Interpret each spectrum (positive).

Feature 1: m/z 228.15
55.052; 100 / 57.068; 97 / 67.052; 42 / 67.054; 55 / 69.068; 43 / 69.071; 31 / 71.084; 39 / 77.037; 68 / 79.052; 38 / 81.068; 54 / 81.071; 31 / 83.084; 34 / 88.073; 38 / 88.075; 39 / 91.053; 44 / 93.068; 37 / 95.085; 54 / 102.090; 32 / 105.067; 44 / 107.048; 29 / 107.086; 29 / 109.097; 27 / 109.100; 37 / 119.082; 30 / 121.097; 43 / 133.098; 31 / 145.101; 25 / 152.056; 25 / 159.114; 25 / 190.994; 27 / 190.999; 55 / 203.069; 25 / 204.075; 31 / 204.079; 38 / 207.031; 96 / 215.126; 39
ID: Small ions: 121.097 C4H13N2O2+, 107.086 C8H11+, 95.085 C7H11+, 67.054 C5H7+. RT = 1527 s

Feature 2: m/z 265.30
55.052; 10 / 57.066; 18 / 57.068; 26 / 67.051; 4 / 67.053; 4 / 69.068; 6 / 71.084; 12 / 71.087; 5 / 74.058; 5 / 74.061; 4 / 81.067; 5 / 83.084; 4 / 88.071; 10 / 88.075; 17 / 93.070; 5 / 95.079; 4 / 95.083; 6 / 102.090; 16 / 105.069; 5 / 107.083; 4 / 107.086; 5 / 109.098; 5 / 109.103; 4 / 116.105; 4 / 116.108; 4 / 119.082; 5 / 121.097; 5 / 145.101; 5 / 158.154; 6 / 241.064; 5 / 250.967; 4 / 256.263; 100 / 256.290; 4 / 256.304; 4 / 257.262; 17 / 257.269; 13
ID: Not annotated. RT = 1527 s

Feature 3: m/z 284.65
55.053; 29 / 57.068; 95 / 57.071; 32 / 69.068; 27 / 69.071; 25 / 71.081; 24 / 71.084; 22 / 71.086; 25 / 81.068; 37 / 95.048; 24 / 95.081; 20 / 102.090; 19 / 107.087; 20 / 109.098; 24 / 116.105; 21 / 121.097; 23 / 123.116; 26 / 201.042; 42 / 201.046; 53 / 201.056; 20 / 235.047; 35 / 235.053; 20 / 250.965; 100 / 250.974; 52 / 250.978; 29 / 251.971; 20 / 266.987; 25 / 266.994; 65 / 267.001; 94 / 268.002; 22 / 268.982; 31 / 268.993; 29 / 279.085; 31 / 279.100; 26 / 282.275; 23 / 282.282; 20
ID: Small ions: 71.086 C5H11+. RT = 1527 s

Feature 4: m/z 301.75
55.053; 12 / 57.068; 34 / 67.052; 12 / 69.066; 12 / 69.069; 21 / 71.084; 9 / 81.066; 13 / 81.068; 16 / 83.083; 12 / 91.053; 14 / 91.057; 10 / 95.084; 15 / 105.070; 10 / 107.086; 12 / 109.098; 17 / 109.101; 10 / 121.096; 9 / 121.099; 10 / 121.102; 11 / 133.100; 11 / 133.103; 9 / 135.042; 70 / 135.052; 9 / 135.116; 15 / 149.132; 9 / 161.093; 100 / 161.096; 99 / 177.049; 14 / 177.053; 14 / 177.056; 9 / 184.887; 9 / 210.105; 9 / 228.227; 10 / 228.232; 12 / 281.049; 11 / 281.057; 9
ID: Not annotated. RT = 1527 s

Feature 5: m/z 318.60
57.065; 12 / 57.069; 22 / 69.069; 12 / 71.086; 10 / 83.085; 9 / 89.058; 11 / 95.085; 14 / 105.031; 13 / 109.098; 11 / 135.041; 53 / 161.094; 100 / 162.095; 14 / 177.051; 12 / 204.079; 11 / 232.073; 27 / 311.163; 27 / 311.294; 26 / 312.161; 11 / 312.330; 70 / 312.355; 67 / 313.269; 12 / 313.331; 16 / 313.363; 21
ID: Small ions: 95.085 C7H11+, 83.085 C6H11+, 71.086 C5H11+. RT = 1527 s

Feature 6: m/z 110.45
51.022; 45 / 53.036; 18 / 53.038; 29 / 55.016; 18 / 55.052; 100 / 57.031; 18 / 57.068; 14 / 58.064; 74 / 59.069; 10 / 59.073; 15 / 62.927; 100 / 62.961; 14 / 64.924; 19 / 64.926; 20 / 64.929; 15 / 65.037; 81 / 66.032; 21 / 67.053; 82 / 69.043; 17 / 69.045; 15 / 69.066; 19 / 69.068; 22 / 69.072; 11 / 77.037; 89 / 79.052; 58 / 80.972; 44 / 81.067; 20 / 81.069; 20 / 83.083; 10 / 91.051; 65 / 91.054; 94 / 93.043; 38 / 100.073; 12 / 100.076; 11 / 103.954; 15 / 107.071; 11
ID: Unassigned. RT = 1527 s

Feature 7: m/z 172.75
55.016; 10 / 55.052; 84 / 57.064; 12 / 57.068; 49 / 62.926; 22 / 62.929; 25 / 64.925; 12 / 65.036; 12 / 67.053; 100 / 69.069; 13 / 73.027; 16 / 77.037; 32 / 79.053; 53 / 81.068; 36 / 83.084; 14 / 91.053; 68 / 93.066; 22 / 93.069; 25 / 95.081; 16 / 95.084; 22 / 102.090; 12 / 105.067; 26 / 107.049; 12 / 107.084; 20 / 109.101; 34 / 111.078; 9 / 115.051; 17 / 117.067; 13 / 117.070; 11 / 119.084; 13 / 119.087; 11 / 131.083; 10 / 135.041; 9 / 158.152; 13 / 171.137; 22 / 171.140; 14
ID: Unassigned. RT = 1527 s

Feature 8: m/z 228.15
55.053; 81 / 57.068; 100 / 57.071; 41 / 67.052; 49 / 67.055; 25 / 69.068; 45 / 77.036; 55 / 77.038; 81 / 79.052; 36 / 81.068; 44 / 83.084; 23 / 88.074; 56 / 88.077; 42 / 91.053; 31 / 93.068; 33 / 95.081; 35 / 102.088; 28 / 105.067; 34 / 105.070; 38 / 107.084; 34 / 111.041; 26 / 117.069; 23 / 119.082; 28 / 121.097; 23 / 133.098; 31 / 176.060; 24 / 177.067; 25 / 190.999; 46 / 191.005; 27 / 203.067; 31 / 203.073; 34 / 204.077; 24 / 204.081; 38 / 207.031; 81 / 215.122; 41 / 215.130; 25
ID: Small ions: 121.097 C4H13N2O2+, 105.070 C8H9+, 77.038 C6H5+. RT = 1527 s

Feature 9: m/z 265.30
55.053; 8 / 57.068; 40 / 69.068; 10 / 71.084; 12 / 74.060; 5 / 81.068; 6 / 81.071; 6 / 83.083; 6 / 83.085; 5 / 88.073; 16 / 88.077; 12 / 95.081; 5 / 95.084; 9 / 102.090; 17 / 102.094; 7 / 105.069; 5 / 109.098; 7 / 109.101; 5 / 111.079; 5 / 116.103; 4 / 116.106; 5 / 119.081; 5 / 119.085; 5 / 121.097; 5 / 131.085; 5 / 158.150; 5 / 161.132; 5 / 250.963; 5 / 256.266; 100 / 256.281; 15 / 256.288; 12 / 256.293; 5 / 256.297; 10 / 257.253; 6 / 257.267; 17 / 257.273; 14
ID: No confident match or formula. RT = 1527 s

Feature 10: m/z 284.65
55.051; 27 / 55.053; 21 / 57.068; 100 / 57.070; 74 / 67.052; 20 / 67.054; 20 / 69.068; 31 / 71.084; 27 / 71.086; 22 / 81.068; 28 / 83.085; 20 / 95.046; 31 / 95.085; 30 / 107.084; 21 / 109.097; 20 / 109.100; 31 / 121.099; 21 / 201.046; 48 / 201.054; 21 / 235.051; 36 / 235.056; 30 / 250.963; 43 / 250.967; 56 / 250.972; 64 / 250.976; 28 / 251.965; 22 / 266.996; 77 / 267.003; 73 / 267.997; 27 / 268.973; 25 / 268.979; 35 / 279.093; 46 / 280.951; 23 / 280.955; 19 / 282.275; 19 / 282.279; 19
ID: Small ions: 83.085 C6H11+, 71.086 C5H11+, 67.054 C5H7+. RT = 1527 s

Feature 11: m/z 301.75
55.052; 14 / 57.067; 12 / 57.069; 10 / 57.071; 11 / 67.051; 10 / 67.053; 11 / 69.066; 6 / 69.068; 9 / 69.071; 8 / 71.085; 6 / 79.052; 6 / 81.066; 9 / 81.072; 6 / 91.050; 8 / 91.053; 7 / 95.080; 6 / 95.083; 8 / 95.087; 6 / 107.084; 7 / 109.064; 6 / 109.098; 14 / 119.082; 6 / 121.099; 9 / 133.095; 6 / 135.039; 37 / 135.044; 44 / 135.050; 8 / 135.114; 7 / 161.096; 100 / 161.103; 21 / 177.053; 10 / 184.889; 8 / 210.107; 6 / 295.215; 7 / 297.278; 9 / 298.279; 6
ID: Unknown. RT = 1527 s

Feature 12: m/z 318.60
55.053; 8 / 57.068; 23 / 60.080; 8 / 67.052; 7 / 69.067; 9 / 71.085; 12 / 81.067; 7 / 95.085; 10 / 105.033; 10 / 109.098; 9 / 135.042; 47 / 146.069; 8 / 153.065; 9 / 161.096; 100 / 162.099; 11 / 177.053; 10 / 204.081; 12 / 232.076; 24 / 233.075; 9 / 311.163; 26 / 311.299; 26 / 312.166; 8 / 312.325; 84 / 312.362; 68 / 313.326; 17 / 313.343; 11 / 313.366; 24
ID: Small ions: 95.085 C7H11+. RT = 1527 s

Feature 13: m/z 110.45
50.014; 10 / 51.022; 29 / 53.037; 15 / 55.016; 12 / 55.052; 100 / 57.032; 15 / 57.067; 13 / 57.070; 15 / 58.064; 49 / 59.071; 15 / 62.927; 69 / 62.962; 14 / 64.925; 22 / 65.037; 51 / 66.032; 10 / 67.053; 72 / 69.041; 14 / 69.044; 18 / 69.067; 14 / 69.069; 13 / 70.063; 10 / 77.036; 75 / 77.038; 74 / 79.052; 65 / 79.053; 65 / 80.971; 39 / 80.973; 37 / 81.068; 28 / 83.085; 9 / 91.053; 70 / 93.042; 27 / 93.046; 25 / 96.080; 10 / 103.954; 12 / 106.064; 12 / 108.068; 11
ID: Unknown. RT = 1528 s

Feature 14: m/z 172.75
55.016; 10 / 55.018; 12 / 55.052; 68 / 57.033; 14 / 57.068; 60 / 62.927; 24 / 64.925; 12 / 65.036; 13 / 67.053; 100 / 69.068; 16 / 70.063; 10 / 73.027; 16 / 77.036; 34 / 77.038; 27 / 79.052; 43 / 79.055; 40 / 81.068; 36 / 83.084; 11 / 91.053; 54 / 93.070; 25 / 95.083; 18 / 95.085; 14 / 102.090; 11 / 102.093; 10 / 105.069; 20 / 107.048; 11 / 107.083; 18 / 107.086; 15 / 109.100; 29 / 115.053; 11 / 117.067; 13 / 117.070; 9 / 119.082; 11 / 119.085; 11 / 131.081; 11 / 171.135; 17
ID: Not annotated. RT = 1528 s

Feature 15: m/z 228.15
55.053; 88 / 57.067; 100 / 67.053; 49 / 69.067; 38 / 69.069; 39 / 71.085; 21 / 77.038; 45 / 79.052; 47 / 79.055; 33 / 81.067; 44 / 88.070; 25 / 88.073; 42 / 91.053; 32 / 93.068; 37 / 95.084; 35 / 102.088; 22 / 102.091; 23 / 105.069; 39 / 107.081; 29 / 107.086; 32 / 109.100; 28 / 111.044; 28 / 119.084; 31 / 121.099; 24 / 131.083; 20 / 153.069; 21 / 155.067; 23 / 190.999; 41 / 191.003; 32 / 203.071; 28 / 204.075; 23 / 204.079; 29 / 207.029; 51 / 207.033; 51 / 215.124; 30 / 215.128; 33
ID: Small ions: 107.086 C8H11+, 107.081 C3H11N2O2+, 79.055 C6H7+, 77.038 C6H5+. RT = 1528 s

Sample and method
Organism listed for the study: Water
This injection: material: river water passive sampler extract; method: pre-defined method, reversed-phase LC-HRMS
Tags: Network
